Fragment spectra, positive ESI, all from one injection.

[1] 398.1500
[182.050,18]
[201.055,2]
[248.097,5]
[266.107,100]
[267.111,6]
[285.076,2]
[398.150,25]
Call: [M+H]+ of C16H23N5O5S, probably 2-Methylthioribosyl-trans-zeatin, CSc1nc(NCC=C(C)CO)c2ncn(C3OC(CO)C(O)C3O)c2n1. tR 3.2 min.
Peaks:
  182.050 C6H8N5S+
  248.097 C11H14N5S+ loss of C5H10O5
  266.107 C11H16N5OS+ (piece *n1cnc2c(NCC=C(C)CO)nc(SC)nc21)
  398.150 precursor
Structure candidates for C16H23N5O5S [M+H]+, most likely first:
  71% 2-Methylthioribosyl-trans-zeatin, CSc1nc(NCC=C(C)CO)c2ncn(C3OC(CO)C(O)C3O)c2n1
  29% something else

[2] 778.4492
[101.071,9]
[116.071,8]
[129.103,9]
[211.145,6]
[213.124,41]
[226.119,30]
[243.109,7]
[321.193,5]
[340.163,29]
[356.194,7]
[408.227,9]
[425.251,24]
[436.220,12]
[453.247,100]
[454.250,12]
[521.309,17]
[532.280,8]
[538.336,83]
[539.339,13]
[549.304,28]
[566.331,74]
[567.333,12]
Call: [M+H]+ of C36H59N9O10; a weak lead is CCC(C)C(NC(=O)C(CC(N)=O)NC(=O)C(CCC(N)=O)NC(=O)C1CCCN1C(=O)C(N)CC(C)C)C(=O)N1CCCC1C(=O)N1CCCC1C(=O)O or something close to it. Likely class: Polypeptides. tR 3.0 min.
Peaks:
  101.071 C4H9N2O+
  116.071 C5H10NO2+
  129.103 C6H13N2O+
  211.145 C11H19N2O2+
  213.124 C10H17N2O3+
  226.119 C10H16N3O3+
  436.220 C20H30N5O6+
Structure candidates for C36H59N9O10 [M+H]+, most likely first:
  24% CCC(C)C(NC(=O)C(CC(N)=O)NC(=O)C(CCC(N)=O)NC(=O)C1CCCN1C(=O)C(N)CC(C)C)C(=O)N1CCCC1C(=O)N1CCCC1C(=O)O
  76% something else

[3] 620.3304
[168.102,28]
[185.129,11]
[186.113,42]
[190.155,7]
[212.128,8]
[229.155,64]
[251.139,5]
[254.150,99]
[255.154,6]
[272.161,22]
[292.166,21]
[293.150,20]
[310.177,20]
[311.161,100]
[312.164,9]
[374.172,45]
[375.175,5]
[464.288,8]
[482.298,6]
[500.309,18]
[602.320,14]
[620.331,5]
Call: Best ion formula, uncertain: C30H46N5O9+. This scan alone may not settle the call. tR 3.1 min.
Peaks:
  168.102 C9H14NO2+
  185.129 C9H17N2O2+
  186.113 C9H16NO3+
  190.155 C8H20N3O2+
  212.128 C11H18NO3+
  229.155 C11H21N2O3+
  251.139 C13H19N2O3+
  254.150 C12H20N3O3+
  272.161 C12H22N3O4+
  292.166 C15H22N3O3+
  293.150 C15H21N2O4+
  310.177 C15H24N3O4+
  311.161 C15H23N2O5+
  374.172 C19H24N3O5+
  482.298 C23H40N5O6+ loss of C7H6O3
  500.309 C23H42N5O7+ loss of C7H4O2
  602.320 C30H44N5O8+ loss of H2O
  620.331 precursor

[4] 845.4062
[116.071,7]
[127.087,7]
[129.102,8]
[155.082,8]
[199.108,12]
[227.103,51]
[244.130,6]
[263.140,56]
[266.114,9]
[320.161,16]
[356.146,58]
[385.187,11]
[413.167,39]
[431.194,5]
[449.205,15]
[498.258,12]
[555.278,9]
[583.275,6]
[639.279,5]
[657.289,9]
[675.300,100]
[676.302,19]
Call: Ion C39H57N8O13+, likely [M+H]+ of C39H56N8O13; structure open. tR 3.2 min.
Peaks:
  116.071 C5H10NO2+
  127.087 C6H11N2O+
  129.102 C6H13N2O+
  155.082 C7H11N2O2+
  199.108 C9H15N2O3+
  263.140 C14H19N2O3+

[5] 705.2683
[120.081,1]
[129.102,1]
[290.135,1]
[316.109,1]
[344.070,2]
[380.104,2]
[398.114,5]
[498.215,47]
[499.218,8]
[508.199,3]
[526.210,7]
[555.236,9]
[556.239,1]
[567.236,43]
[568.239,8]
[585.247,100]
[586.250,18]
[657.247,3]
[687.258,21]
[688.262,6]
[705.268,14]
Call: Neutral losses: H2O to 687.258. Tentative formulas, best first: C34H42FN2O13+ (100% of fragment height); C34H45N2O12S+ (96% of fragment height). If right, neutral C34H41FN2O13, [M+H]+. tR 3.2 min.

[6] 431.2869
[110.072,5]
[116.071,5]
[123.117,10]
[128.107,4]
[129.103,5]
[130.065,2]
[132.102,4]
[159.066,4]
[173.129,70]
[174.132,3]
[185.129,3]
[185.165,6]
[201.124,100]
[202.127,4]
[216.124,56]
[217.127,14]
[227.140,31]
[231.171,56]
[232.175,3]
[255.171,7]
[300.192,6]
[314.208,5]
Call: Best ion formula, uncertain: C20H39N4O6+. tR 3.0 min.
Peaks:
  110.072 C5H8N3+
  116.071 C5H10NO2+
  123.117 C9H15+
  129.103 C6H13N2O+
  159.066 C7H11O4+
  173.129 C8H17N2O2+
  185.165 C10H21N2O+
  201.124 C9H17N2O3+
  216.124 C10H18NO4+
  227.140 C11H19N2O3+
  231.171 C11H23N2O3+
  255.171 C13H23N2O3+ loss of C7H16N2O3
  300.192 C14H26N3O4+ loss of C6H13NO2
  314.208 C15H28N3O4+ loss of C5H11NO2

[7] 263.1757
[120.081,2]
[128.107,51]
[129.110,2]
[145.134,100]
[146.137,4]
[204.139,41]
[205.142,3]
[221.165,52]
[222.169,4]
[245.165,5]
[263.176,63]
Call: [M+H]+ of C15H22N2O2, probably N1-acetyl-N7-phenylacetyl cadaverine, CC(=O)NCCCCCNC(=O)Cc1ccccc1. Likely class: Benzene and substituted derivatives. tR 3.1 min.
Peaks:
  128.107 C7H14NO+ (piece *CCCCCNC(C)=O)
  145.134 C7H17N2O+ (piece *NCCCCCNC(C)=O)
  204.139 C13H18NO+ (piece *CCCCCNC(=O)Cc1ccccc1)
  221.165 C13H21N2O+ loss of C2H2O
  245.165 C15H21N2O+ loss of H2O
  263.176 precursor
Structure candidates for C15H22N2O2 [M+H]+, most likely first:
  80% N1-acetyl-N7-phenylacetyl cadaverine, CC(=O)NCCCCCNC(=O)Cc1ccccc1
  20% something else

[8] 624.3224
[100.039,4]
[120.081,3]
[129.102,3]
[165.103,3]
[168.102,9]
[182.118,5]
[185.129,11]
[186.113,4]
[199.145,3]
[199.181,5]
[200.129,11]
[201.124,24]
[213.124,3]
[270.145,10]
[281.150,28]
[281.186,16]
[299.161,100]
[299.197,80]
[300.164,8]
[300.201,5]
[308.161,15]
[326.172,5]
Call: Ion C27H47N5NaO10+, likely [M+Na]+ of C27H47N5O10; structure open. This scan alone may not settle the call. tR 3.2 min.
Peaks:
  100.039 C4H6NO2+
  168.102 C9H14NO2+
  182.118 C10H16NO2+
  185.129 C9H17N2O2+
  199.181 C11H23N2O+
  200.129 C10H18NO3+
  201.124 C9H17N2O3+
Structure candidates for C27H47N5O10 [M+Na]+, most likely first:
  33% O=C1CCC(=O)N(O)CCCCCNC(=O)CCC(=O)N(O)CCCCCOC(=O)CCC(=O)N(O)CCCCCN1
  67% something else

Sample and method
Source: Streptomyces sp.
Acquired on: Q Exactive
This injection: method: C18 reversed phase, positive mode DDA, Q Exactive; time: 14 days; medium: ISP-2 agar; material: culture extract; extract: methanol
Project: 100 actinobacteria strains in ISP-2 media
